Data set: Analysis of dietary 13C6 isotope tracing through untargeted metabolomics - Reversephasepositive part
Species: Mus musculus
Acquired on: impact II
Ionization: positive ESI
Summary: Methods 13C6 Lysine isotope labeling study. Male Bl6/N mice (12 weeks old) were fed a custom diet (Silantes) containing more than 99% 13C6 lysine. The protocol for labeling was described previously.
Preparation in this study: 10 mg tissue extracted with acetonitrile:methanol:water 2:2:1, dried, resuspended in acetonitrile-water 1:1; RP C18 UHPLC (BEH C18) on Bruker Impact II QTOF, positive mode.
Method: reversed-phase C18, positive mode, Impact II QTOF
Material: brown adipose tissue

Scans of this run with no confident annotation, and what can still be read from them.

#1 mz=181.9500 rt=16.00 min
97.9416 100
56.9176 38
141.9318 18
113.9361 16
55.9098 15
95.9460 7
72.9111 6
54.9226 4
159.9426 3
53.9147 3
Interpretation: Reads as inorganic or metal-containing ion.

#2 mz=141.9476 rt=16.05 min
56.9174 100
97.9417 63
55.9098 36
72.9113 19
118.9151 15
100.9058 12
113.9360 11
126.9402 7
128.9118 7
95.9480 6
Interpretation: Reads as inorganic or metal-containing ion.

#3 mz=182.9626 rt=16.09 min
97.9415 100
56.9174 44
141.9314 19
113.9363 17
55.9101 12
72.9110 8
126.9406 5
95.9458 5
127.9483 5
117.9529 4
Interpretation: Reads as inorganic or metal-containing ion.
